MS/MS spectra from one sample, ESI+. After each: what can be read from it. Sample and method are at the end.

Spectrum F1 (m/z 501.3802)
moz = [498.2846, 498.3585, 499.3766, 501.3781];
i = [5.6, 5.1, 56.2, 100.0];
Best ion formula, uncertain: C28H53O7+. Another ion of the same compound would help confirm this. Eluted at 478 s.

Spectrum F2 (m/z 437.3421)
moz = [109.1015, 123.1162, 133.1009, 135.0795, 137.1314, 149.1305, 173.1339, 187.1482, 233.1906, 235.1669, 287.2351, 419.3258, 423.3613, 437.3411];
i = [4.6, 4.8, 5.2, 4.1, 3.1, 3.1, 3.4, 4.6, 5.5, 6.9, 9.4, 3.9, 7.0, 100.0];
assignment = ["C8H13+", "C9H15+", "C10H13+", "C9H11O+", "C10H17+", "", "C13H17+", "C14H19+", "C16H25O+", "C15H23O2+", "C20H31O+", "", "", "C30H45O2+ (precursor)"]
Best ion formula, uncertain: C30H45O2+. This scan alone may not settle the call. Estimated probability 0.87. Eluted at 533 s.

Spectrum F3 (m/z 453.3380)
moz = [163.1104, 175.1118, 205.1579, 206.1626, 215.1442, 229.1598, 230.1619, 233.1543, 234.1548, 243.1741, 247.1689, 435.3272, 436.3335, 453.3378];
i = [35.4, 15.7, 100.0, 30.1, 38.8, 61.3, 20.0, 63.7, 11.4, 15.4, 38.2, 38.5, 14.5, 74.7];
assignment = ["C11H15O+", "C12H15O+", "C14H21O+", "", "C15H19O+", "C16H21O+", "", "C15H21O2+", "", "C17H23O+", "C16H23O2+", "C30H43O2+ loss of H2O", "", "C30H45O3+ (precursor)"]
Composition C30H45O3+; not identified further. This scan alone may not settle the call. Estimated probability 0.97. Eluted at 467 s.

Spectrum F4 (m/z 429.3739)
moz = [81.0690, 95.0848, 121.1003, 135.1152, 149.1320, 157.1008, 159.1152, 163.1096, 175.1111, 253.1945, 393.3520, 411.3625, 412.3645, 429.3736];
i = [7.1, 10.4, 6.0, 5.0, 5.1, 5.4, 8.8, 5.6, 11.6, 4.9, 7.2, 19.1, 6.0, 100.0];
assignment = ["C6H9+", "C7H11+", "C9H13+", "C10H15+", "C11H17+", "C12H13+", "C12H15+", "", "C12H15O+", "", "C29H45+ loss of 2 H2O", "C29H47O+ loss of H2O", "", "C29H49O2+ (precursor)"]
[M+H]+ of C29H48O2; a weak lead is CCC(CCC(C)C1CCC2C3C(=O)C=C4CC(O)CCC4(C)C3CCC12C)C(C)C or something close to it. Likely class: Steroids and steroid derivatives. Estimated probability 0.51. Eluted at 563 s.
Ranked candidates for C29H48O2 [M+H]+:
  CCC(CCC(C)C1CCC2C3C(=O)C=C4CC(O)CCC4(C)C3CCC12C)C(C)C: 0.24
  6alpha-hydroxystigmast-4-en-3-one, CCC(CCC(C)C1CCC2C3CC(O)C4=CC(=O)CCC4(C)C3CCC12C)C(C)C: 0.10
  CCC(CCC(C)C1CCC2C3C(C=O)=C4CC(O)CCC4(C)C3CCC12C)C(C)C: 0.05
  other: 0.61

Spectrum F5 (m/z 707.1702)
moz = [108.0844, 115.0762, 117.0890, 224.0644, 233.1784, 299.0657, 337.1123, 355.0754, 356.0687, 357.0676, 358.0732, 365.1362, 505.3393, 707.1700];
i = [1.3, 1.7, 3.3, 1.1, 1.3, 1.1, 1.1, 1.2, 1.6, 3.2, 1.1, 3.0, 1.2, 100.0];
Reads as siloxane background ion. This scan alone may not settle the call. Estimated probability 0.93. Eluted at 571 s.

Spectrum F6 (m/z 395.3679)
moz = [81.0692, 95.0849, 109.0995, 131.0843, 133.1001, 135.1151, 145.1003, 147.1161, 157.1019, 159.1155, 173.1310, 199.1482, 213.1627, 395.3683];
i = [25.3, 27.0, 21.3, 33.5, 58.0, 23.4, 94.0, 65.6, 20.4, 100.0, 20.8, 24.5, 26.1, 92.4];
assignment = ["C6H9+", "C7H11+", "C8H13+", "C10H11+", "C10H13+", "", "C11H13+", "C11H15+", "C12H13+", "C12H15+", "C13H17+", "C15H19+", "C16H21+", "C29H47+ (precursor)"]
Best ion formula, uncertain: C29H47+. Likely class: Steroids and steroid derivatives. Estimated probability 0.88. Eluted at 552 s.
Ranked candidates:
  Ikshusterol, CCC(CCC(C)C1CCC2C3C(O)C=C4CC(O)CCC4(C)C3CCC12C)C(C)C as [M+H-2H2O]+: 0.19
  Stigmast-4-ene-3,6-diol, CCC(CCC(C)C1CCC2C3CC(O)C4=CC(O)CCC4(C)C3CCC12C)C(C)C as [M+H-2H2O]+: 0.04
  CCC(CCC(C)C1CCC2C3C=CC4=CC=CCC4(C)C3CCC12C)C(C)C as [M+H]+: 0.04
  other: 0.73

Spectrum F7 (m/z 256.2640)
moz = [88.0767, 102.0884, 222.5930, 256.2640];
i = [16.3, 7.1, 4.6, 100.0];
assignment = ["C4H10NO+", "", "", "C16H34NO+ (precursor)"]
C16H34NO+; most likely C16H33NO as [M+H]+. No structure assigned. Likely class: Fatty Acyls. Estimated probability 0.95. Eluted at 464 s.
Ranked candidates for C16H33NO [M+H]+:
  Palmitamide, CCCCCCCCCCCCCCCC(N)=O: 0.46
  other: 0.54

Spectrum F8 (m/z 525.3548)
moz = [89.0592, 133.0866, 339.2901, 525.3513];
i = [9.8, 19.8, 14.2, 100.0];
Best ion formula, uncertain: C31H50NaO5+. Another ion of the same compound would help confirm this. Estimated probability 0.58. Eluted at 459 s.

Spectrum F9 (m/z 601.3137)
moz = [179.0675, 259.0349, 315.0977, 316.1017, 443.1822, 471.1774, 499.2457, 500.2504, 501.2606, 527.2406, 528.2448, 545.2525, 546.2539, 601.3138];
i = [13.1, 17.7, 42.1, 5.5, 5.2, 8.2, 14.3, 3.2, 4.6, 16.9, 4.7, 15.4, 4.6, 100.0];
assignment = ["C8H12NaO3+", "", "", "", "C19H33NaO8P+", "C20H33NaO9P+", "", "", "", "C24H41NaO9P+ loss of C4H10O", "", "C24H43NaO10P+ loss of C4H8", "", "C28H51NaO10P+ (precursor)"]
C28H51NaO10P+; most likely C28H51O10P as [M+Na]+. No structure assigned. This scan alone may not settle the call. Estimated probability 0.78. Eluted at 493 s.

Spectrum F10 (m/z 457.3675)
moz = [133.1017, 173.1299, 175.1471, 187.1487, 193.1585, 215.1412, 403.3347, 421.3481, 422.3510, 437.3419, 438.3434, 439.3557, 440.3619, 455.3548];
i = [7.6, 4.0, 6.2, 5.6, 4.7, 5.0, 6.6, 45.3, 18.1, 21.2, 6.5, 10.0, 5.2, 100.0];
Best ion formula, uncertain: C30H49O3+. This scan alone may not settle the call. Eluted at 480 s.

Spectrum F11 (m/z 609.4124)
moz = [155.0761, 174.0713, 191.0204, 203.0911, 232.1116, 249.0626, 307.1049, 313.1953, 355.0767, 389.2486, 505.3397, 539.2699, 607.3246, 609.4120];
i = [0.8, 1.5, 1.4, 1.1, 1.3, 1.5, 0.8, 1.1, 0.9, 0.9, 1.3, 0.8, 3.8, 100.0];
Reads as siloxane background ion. This scan alone may not settle the call. Estimated probability 0.93. Eluted at 632 s.

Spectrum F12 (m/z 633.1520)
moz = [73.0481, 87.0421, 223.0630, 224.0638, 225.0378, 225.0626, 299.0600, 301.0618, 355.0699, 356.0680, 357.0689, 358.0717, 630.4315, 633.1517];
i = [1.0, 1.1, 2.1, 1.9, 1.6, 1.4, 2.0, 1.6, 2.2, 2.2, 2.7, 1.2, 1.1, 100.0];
Reads as siloxane background ion. Estimated probability 0.95. Eluted at 542 s.

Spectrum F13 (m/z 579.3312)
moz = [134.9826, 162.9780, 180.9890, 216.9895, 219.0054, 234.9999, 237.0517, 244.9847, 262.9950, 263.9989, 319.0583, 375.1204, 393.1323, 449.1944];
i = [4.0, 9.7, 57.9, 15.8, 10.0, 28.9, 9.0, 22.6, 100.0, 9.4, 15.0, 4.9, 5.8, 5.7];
assignment = ["C3H4O4P+", "C4H4O5P+", "C4H6O6P+", "C7H6O6P+", "C7H8O6P+", "C7H8O7P+", "C8H14O6P+", "C8H6O7P+", "", "", "", "", "C16H26O9P+", "C20H34O9P+"]
C28H52O10P+; most likely C28H51O10P as [M+H]+. No structure assigned. This scan alone may not settle the call. Estimated probability 0.73. Eluted at 491 s.
Ranked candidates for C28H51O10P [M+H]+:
  CCCCOC(=O)CC(C(=O)OCCCC)P(=O)(OCCCC)C(CC(=O)OCCCC)C(=O)OCCCC (in silico): 0.13
  other: 0.87

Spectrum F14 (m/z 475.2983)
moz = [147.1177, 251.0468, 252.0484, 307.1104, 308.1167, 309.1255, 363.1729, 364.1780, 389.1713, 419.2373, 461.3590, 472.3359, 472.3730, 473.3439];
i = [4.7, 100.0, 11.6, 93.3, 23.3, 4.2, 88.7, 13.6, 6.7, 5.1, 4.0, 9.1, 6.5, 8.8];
assignment = ["C11H15+", "", "", "C16H20O4P+", "", "C16H22O4P+", "C20H28O4P+", "", "", "C24H36O4P+ loss of C4H8", "", "", "", ""]
C28H44O4P+; most likely C28H43O4P as [M+H]+. No structure assigned. Likely class: Organic phosphoric acids and derivatives. Estimated probability 0.89. Eluted at 478 s.
Ranked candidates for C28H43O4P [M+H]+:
  bis(2,4-ditert-butylphenyl) hydrogen phosphate, CC(C)(C)c1ccc(OP(=O)(O)Oc2ccc(C(C)(C)C)cc2C(C)(C)C)c(C(C)(C)C)c1: 0.30
  bis(2,6-ditert-butylphenyl) hydrogen phosphate, CC(C)(C)c1cccc(C(C)(C)C)c1OP(=O)(O)Oc1c(C(C)(C)C)cccc1C(C)(C)C: 0.07
  CC(C)(C)CC(C)(C)c1ccc(OP(=O)(O)Oc2ccc(C(C)(C)CC(C)(C)C)cc2)cc1: 0.04
  bis(3,5-ditert-butylphenyl) hydrogen phosphate, CC(C)(C)c1cc(OP(=O)(O)Oc2cc(C(C)(C)C)cc(C(C)(C)C)c2)cc(C(C)(C)C)c1: 0.03
  other: 0.56

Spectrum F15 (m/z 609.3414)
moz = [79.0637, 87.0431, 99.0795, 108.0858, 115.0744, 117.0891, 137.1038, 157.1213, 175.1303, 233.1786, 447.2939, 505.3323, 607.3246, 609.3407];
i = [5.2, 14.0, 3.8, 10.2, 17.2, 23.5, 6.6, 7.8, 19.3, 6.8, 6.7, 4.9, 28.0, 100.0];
Small ions: 87.0431 C4H7O2+. Eluted at 649 s.

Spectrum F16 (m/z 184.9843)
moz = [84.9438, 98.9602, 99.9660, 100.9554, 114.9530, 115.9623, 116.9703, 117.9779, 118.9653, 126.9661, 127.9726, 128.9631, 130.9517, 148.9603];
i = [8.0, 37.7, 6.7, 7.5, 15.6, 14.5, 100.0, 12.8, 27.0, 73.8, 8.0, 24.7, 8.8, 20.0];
Reads as inorganic or metal-containing ion. Estimated probability 0.80. Eluted at 668 s.

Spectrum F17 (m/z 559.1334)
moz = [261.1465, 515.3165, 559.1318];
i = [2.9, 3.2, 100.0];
Reads as siloxane background ion. This scan alone may not settle the call. Estimated probability 0.93. Eluted at 507 s.

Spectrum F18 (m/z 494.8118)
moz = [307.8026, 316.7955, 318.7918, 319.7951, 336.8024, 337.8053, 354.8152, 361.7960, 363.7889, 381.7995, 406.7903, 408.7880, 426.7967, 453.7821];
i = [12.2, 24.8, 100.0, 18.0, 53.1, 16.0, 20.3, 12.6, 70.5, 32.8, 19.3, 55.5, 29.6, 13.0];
Reads as inorganic or metal-containing ion. Estimated probability 0.80. Eluted at 652 s.

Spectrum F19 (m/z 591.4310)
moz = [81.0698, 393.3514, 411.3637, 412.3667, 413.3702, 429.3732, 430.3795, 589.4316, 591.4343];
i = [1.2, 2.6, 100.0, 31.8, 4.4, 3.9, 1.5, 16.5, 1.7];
assignment = ["", "", "C29H47O+", "", "", "", "", "", ""]
Best ion formula, uncertain: C35H59O7+. This scan alone may not settle the call. Estimated probability 0.68. Eluted at 473 s.
Ranked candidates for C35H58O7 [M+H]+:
  CCC(CCC(C)C1CCC2C3C(=O)C=C4CC(OC5OC(CO)C(O)C(O)C5O)CCC4(C)C3CCC12C)C(C)C: 0.28
  other: 0.72

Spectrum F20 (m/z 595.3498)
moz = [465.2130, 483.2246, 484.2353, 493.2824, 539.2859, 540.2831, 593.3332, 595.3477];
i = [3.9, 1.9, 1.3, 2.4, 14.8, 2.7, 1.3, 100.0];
Losses from the precursor: C4H8 to 539.2859. Candidate ion formulas, none certain: C32H51O10+ 0.16. Eluted at 527 s.

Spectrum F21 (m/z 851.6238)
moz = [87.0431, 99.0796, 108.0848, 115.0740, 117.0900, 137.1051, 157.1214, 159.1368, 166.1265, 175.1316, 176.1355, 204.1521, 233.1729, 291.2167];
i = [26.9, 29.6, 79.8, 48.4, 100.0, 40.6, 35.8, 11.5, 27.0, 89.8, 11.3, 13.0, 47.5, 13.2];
Small ions: 87.0431 C4H7O2+. Eluted at 619 s.

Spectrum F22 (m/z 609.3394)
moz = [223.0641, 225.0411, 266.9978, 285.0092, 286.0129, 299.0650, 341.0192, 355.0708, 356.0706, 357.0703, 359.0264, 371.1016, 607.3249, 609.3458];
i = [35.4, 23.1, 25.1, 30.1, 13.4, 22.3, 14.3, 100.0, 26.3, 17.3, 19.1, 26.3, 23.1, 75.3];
Reads as siloxane background ion. Estimated probability 0.95. Eluted at 541 s.

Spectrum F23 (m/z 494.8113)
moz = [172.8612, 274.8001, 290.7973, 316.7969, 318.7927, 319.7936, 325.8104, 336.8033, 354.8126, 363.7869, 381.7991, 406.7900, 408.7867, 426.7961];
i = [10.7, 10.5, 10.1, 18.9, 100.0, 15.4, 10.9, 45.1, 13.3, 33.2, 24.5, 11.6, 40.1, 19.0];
Reads as inorganic or metal-containing ion. Estimated probability 0.80. Eluted at 623 s.

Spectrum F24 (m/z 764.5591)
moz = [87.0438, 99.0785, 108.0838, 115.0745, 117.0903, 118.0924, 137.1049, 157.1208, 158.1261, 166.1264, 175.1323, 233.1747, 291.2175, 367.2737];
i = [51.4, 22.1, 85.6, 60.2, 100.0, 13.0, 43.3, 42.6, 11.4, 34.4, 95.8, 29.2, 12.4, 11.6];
assignment = ["C4H7O2+", "", "", "C6H11O2+", "C6H13O2+", "", "", "C9H17O2+", "", "", "C9H19O3+", "C12H25O4+", "", ""]
Best ion formula, uncertain: C44H79NO7P+. This scan alone may not settle the call. Estimated probability 0.79. Eluted at 579 s.

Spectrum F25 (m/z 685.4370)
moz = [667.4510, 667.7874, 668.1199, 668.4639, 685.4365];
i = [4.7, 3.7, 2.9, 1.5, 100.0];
Best ion formula, uncertain: C42H63NaO4P+. Another ion of the same compound would help confirm this. Eluted at 686 s.

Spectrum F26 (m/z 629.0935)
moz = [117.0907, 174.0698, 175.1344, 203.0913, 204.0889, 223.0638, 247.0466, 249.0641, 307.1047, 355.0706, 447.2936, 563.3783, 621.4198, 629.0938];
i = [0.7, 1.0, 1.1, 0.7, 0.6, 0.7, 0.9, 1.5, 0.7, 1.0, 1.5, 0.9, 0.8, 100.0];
Reads as siloxane background ion. This scan alone may not settle the call. Estimated probability 0.92. Eluted at 645 s.

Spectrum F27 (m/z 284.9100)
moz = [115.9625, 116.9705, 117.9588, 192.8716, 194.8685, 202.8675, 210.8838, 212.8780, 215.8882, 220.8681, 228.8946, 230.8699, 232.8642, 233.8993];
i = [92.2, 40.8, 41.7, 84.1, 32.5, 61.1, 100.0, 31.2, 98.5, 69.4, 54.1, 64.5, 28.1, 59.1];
Reads as inorganic or metal-containing ion. Estimated probability 0.80. Eluted at 650 s.

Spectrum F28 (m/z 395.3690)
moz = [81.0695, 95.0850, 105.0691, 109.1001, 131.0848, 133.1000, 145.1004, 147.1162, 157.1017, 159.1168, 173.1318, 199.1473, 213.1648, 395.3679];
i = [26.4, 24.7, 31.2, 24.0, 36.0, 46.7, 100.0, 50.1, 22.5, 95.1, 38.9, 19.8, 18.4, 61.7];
assignment = ["C6H9+", "C7H11+", "C8H9+", "C8H13+", "C10H11+", "C10H13+", "C11H13+", "C11H15+", "C12H13+", "C12H15+", "C13H17+", "C15H19+", "C16H21+", "C29H47+ (precursor)"]
Best ion formula, uncertain: C29H47+. Likely class: Steroids and steroid derivatives. Estimated probability 0.88. Eluted at 462 s.
Ranked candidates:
  Ikshusterol, CCC(CCC(C)C1CCC2C3C(O)C=C4CC(O)CCC4(C)C3CCC12C)C(C)C as [M+H-2H2O]+: 0.19
  Stigmast-4-ene-3,6-diol, CCC(CCC(C)C1CCC2C3CC(O)C4=CC(O)CCC4(C)C3CCC12C)C(C)C as [M+H-2H2O]+: 0.04
  CCC(CCC(C)C1CCC2C3C=CC4=CC=CCC4(C)C3CCC12C)C(C)C as [M+H]+: 0.04
  other: 0.73

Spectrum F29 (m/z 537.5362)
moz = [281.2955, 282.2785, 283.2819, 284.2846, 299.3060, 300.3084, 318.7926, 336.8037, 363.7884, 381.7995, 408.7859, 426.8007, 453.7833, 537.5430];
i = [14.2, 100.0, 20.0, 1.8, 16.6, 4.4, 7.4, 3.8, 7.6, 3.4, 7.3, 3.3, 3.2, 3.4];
assignment = ["C18H37N2+", "C18H36NO+", "", "", "C18H39N2O+", "", "", "", "", "", "", "", "", ""]
[M+H]+ of C34H68N2O2; a weak lead is N-[2-(hexadecanoylamino)ethyl]hexadecanamide, CCCCCCCCCCCCCCCC(=O)NCCNC(=O)CCCCCCCCCCCCCCC or something close to it. Likely class: Fatty Acyls. Estimated probability 0.66. Eluted at 681 s.
Ranked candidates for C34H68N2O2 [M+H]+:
  N-[2-(hexadecanoylamino)ethyl]hexadecanamide, CCCCCCCCCCCCCCCC(=O)NCCNC(=O)CCCCCCCCCCCCCCC: 0.66
  other: 0.34

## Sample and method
Species: Homo sapiens
Mass spectrometer: maXis
Run details: method: C18 RP-UHPLC, positive, Bruker maXis Impact; treatment: after probiotic supplement; material: rectal swab; clinical group: pregnant
Data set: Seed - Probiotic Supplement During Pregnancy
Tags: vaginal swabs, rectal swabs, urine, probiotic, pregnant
